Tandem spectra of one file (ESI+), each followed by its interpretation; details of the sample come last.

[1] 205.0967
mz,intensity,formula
91.054,6,C7H7+ loss of C4H6N2O2
103.054,3,
115.054,26,C9H7+ loss of C2H6N2O2
116.054,4,
117.058,15,
118.065,92,C8H8N+ (piece *c1c[nH]c2ccccc12)
119.068,11,
120.080,3,
130.065,21,C9H8N+ indolylmethyl (quinolinium)
131.068,3,
132.080,37,C9H10N+ (piece *Cc1c[nH]c2ccccc12)
142.065,30,C10H8N+ loss of CH5NO2
143.072,54,
144.080,48,C10H10N+ loss of CH3NO2
145.083,7,
146.060,100,C9H8NO+ loss of C2H5NO
147.062,15,
155.060,3,
159.091,14,C10H11N2+ tryptophan immonium
170.060,19,C11H8NO+ loss of H2O + NH3
188.070,17,C11H10NO2+ loss of NH3
189.072,5,
Which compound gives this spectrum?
Likely Tryptophan, NC(Cc1c[nH]c2ccccc12)C(=O)O (C11H12N2O2, [M+H]+). Class: Indoles and derivatives. It comes off at 55 s.
Candidates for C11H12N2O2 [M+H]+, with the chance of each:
  Tryptophan, NC(Cc1c[nH]c2ccccc12)C(=O)O, p=0.72
  not listed, p=0.28

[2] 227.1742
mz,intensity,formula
100.076,10,C5H10NO+ loss of C7H13NO
108.079,11,C7H10N+ loss of C5H13NO2
116.070,100,C5H10NO2+ loss of C7H13N
119.049,10,C8H7O+ loss of C4H16N2O
122.088,11,
126.055,12,C6H8NO2+ loss of C6H15N
127.037,13,
128.060,8,
129.070,9,
135.090,9,
137.079,10,
141.104,10,C7H13N2O+ loss of C5H10O
147.093,12,C9H11N2+ loss of C3H12O2
154.067,10,
179.125,9,
184.074,10,
192.105,9,
200.070,43,
208.096,10,
211.106,9,
214.085,10,
215.094,54,
Annotation?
Best ion formula, uncertain: C12H23N2O2+. A better scan would help confirm this. It comes off at 54 s.

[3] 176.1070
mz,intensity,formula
103.051,9,
106.065,17,C7H8N+ loss of C4H6O
107.071,12,
108.071,9,
109.055,10,
120.081,100,C8H10N+ loss of C3H4O
130.065,17,C9H8N+ loss of C2H6O
131.993,8,
132.080,45,C9H10N+ loss of C2H4O
134.060,90,C8H8NO+ loss of C3H6
134.087,10,
135.060,11,
135.089,9,
145.084,9,
148.115,11,
152.069,9,
156.041,10,
162.091,12,C10H12NO+ loss of CH2
163.042,9,
163.098,16,
174.095,10,
176.106,99,C11H14NO+ precursor
What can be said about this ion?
Ion C11H14NO+, likely [M+H]+ of C11H13NO; structure open. It comes off at 64 s.

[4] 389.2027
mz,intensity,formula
102.055,34,C4H8NO2+
129.064,39,C5H9N2O2+
129.101,26,C6H13N2O+
130.063,25,C9H8N+
130.086,22,C6H12NO2+
132.101,24,C6H14NO2+
144.079,34,C10H10N+
159.090,32,C10H11N2+
167.082,62,C8H11N2O2+
187.084,21,
188.071,47,C11H10NO2+
195.075,22,C9H11N2O3+ loss of C7H18N2O4
197.128,30,C10H17N2O2+ loss of C6H12N2O5
212.108,33,C14H14NO+ loss of C2H15N3O6
212.122,26,C6H18N3O5+ loss of C10H11NO2
229.153,26,C11H21N2O3+ loss of C5H8N2O4
230.138,100,C11H20NO4+ loss of C5H9N3O3
241.077,21,C5H13N4O7+ loss of C11H16
243.134,27,C11H19N2O4+ loss of C5H10N2O3
307.164,52,
309.181,25,
355.184,21,
Which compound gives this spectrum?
Ion C16H29N4O7+, likely [M+H]+ of C16H28N4O7; structure open. A better scan would help confirm this. It comes off at 60 s.

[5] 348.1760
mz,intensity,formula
102.054,40,C4H8NO2+
108.042,34,C6H6NO+
110.069,41,
126.054,40,C6H8NO2+
132.105,43,
136.075,33,C8H10NO+
138.092,46,C8H12NO+
144.065,48,C6H10NO3+
146.059,36,C9H8NO+
154.049,33,C7H8NO3+ loss of C7H18N2O4
156.101,31,C8H14NO2+ loss of C6H12N2O5
157.093,58,
167.081,70,C8H11N2O2+ loss of C6H15NO5
171.076,49,C7H11N2O3+ loss of C7H15NO4
175.083,32,
183.112,80,C9H15N2O2+ loss of C5H11NO5
189.085,81,C7H13N2O4+ loss of C7H13NO3
197.131,38,
201.123,100,C9H17N2O3+ loss of C5H9NO4
202.120,37,
209.092,40,
258.111,42,
Identity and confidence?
Ion C14H26N3O7+, likely [M+H]+ of C14H25N3O7; structure open. A better scan would help confirm this. It comes off at 58 s.

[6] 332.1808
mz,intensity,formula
102.056,34,C4H8NO2+
110.069,25,
116.069,19,C5H10NO2+
130.063,33,C9H8N+
130.086,44,C6H12NO2+
132.100,41,C6H14NO2+
142.087,24,C7H12NO2+ loss of C7H14N2O4
144.081,20,C10H10N+ loss of C4H16N2O6
152.071,36,C8H10NO2+ loss of C6H16N2O4
155.080,24,C7H11N2O2+ loss of C7H15NO4
157.072,23,
159.093,27,C10H11N2+ loss of C4H15NO6
169.097,21,C8H13N2O2+ loss of C6H13NO4
175.085,50,C10H11N2O+ loss of C4H15NO5
175.112,26,C12H15O+ loss of C2H11N3O5
185.165,32,C10H21N2O+ loss of C4H5NO5
187.105,50,C8H15N2O3+ loss of C6H11NO3
197.128,23,C10H17N2O2+ loss of C4H9NO4
213.157,21,C11H21N2O2+ loss of C3H5NO4
219.132,20,C9H19N2O4+ loss of C5H7NO2
231.170,100,C11H23N2O3+ loss of C3H3NO3
232.173,28,
What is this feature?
Ion C14H26N3O6+, likely [M+H]+ of C14H25N3O6; structure open. A better scan would help confirm this. It comes off at 56 s.

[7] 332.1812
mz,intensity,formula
102.054,67,C4H8NO2+
116.069,24,C5H10NO2+
128.069,38,C6H10NO2+
130.064,26,C9H8N+
130.086,59,C6H12NO2+
132.080,26,C9H10N+
132.101,34,C6H14NO2+
142.086,43,C7H12NO2+ loss of C7H14N2O4
144.082,22,C10H10N+ loss of C4H16N2O6
155.081,40,C7H11N2O2+ loss of C7H15NO4
157.057,24,
157.100,28,C12H13+ loss of C2H13N3O6
158.060,46,C10H8NO+ loss of C4H18N2O5
159.091,55,C10H11N2+ loss of C4H15NO6
173.091,66,C7H13N2O3+ loss of C7H13NO3
175.086,57,C10H11N2O+ loss of C4H15NO5
175.105,29,C7H15N2O3+ loss of C7H11NO3
187.107,93,C8H15N2O3+ loss of C6H11NO3
197.126,50,C10H17N2O2+ loss of C4H9NO4
217.118,27,C9H17N2O4+ loss of C5H9NO2
219.132,25,C9H19N2O4+ loss of C5H7NO2
231.168,100,C11H23N2O3+ loss of C3H3NO3
Which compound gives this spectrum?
Ion C14H26N3O6+, likely [M+H]+ of C14H25N3O6; structure open. A better scan would help confirm this. It comes off at 63 s.

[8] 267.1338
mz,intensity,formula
103.055,17,C8H7+ loss of C5H12N2O4
109.078,6,
110.070,11,
120.080,100,C8H10N+ loss of C5H9NO4
121.085,16,
129.101,15,C6H13N2O+ loss of C7H6O3
131.047,6,C9H7O+ loss of C4H12N2O3
134.096,8,C9H12N+ loss of C4H7NO4
139.090,7,
144.078,8,
147.112,7,C6H15N2O2+ loss of C7H4O2
149.056,10,C4H9N2O4+ loss of C9H10
156.076,7,
159.092,8,C10H11N2+ loss of C3H8O4
163.045,8,
166.086,11,C9H12NO2+ loss of C4H7NO2
167.117,9,C9H15N2O+ loss of C4H4O3
204.103,6,C12H14NO2+ loss of CH5NO2
220.138,9,
221.128,8,C12H17N2O2+ loss of CH2O2
222.081,6,
267.133,7,
What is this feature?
Best ion formula, uncertain: C13H19N2O4+. Class: Carboxylic acids and derivatives. It comes off at 55 s.

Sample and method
Listed for the study as a whole: Homo sapiens, Rattus norvegicus
Instrument: maXis
Preparation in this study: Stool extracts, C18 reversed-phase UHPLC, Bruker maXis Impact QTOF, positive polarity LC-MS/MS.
This injection: material: stool; method: C18 RP-UHPLC, positive mode, Bruker maXis Impact
Study: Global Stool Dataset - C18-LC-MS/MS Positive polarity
Tags: Stool
Repository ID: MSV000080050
